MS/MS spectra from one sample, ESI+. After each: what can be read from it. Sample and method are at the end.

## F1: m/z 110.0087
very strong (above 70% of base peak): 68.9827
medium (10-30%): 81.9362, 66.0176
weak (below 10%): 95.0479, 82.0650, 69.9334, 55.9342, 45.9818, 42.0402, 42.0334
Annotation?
Reads as inorganic or metal-containing ion. (p = 0.80).

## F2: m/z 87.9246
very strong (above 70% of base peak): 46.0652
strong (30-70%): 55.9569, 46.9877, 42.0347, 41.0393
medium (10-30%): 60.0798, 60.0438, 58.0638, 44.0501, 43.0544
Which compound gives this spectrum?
No formula scored well. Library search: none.

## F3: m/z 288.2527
very strong (above 70% of base peak): 135.1163 [C10H15+], 95.0858 [C7H11+]
strong (30-70%): 153.1283, 109.1008 [C8H13+], 107.0851 [C8H11+], 97.0658, 83.0855 [C6H11+], 57.0702 [C4H9+], 43.0184 [C2H3O+]
medium (10-30%): 125.0958 [C8H13O+]
Which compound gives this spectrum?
C16H34NO3+; most likely C16H30O3 as [M+NH4]+. No structure assigned. (p = 0.88).
Chance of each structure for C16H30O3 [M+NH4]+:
- 7-(2-hydroxyethoxy)-2,4,7,9-tetramethyldec-5-yn-4-ol, CC(C)CC(C)(O)C#CC(C)(CC(C)C)OCCO (18%)
- something else (82%)

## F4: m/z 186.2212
very strong (above 70% of base peak): 186.2209 [precursor]
strong (30-70%): 130.1588 [C8H20N+], 57.0700 [C4H9+]
medium (10-30%): 74.0976, 41.0395 [C3H5+]
weak (below 10%): 168.8596, 158.1555, 138.9818, 109.9615, 70.9809
What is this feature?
Ion formula probably C12H28N+. The call may need more than this one scan. (p = 0.84).

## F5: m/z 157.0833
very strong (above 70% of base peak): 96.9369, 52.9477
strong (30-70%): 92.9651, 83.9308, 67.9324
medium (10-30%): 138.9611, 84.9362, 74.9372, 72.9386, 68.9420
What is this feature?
Reads as inorganic or metal-containing ion. (p = 0.80).

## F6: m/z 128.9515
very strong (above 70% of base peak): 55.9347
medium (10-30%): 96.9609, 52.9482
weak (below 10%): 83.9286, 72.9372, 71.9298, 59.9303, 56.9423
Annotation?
Reads as inorganic or metal-containing ion. (p = 0.80).

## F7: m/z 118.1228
very strong (above 70% of base peak): 59.0731
strong (30-70%): 100.1117 [C6H14N+], 72.0810 [C4H10N+], 58.0653 [C3H8N+], 45.0341 [C2H5O+], 44.0499 [C2H6N+]
medium (10-30%): 118.1221 [precursor], 74.0967 [C4H12N+]
weak (below 10%): 72.9360, 55.9344
Which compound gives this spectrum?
Likely N,N-Diethylethanolamine, CCN(CC)CCO (C6H15NO, [M+H]+). Likely class: Organonitrogen compounds. (p = 0.80).
Chance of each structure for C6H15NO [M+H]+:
- N,N-Diethylethanolamine, CCN(CC)CCO (80%)
- something else (20%)

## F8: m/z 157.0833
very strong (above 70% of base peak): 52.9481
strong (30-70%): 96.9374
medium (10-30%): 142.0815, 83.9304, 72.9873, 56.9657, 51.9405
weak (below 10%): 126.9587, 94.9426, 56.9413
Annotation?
Reads as inorganic or metal-containing ion. (p = 0.80).

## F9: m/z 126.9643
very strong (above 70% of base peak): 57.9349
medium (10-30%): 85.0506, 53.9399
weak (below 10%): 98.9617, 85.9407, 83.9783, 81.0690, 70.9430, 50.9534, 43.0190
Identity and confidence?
Reads as inorganic or metal-containing ion. (p = 0.80).

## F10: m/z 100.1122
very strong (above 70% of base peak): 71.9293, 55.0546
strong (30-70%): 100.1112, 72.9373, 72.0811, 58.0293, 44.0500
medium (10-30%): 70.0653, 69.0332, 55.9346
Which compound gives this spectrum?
C6H14N+; most likely C6H13N as [M+H]+. No structure assigned.

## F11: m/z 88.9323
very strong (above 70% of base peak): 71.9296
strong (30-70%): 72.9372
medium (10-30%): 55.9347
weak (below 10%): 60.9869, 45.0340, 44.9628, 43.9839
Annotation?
Reads as inorganic or metal-containing ion. (p = 0.80).

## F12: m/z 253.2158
very strong (above 70% of base peak): 141.0909 [C8H13O2+]
strong (30-70%): 209.1889 [C14H25O+], 135.1153, 121.0997, 69.0694 [C5H9+]
medium (10-30%): 167.1414, 153.1258, 127.0753 [C7H11O2+], 83.0853 [C6H11+], 81.0694 [C6H9+]
Annotation?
C16H29O2+; most likely C16H28O2 as [M+H]+. No structure assigned. (p = 0.77).

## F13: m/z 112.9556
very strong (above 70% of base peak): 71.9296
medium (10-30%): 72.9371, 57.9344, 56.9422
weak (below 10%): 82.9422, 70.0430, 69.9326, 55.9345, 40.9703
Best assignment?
Reads as inorganic or metal-containing ion. (p = 0.80).

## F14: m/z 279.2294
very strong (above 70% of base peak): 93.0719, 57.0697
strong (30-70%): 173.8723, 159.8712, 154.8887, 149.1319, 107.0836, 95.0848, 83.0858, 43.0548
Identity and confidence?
Fragments with one fitting formula: 149.1319 C11H17+, 95.0848 C7H11+, 83.0858 C6H11+, 57.0697 C4H9+, 43.0548 C3H7+. No formula scored well. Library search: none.

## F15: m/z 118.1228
very strong (above 70% of base peak): 59.0734, 58.0653 [C3H8N+]
strong (30-70%): 72.0808 [C4H10N+], 44.0499 [C2H6N+]
medium (10-30%): 118.1223 [precursor], 100.1118 [C6H14N+], 45.0345
weak (below 10%): 74.0967 [C4H12N+], 72.9351, 46.0655 [C2H8N+]
Identity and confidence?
Likely N,N-Diethylethanolamine, CCN(CC)CCO (C6H15NO, [M+H]+). Likely class: Organonitrogen compounds. (p = 0.80).
Chance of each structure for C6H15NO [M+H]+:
- N,N-Diethylethanolamine, CCN(CC)CCO (80%)
- something else (20%)

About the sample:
Species: Homo sapiens
MS platform: 6545 Q-TOF LC/MS
Study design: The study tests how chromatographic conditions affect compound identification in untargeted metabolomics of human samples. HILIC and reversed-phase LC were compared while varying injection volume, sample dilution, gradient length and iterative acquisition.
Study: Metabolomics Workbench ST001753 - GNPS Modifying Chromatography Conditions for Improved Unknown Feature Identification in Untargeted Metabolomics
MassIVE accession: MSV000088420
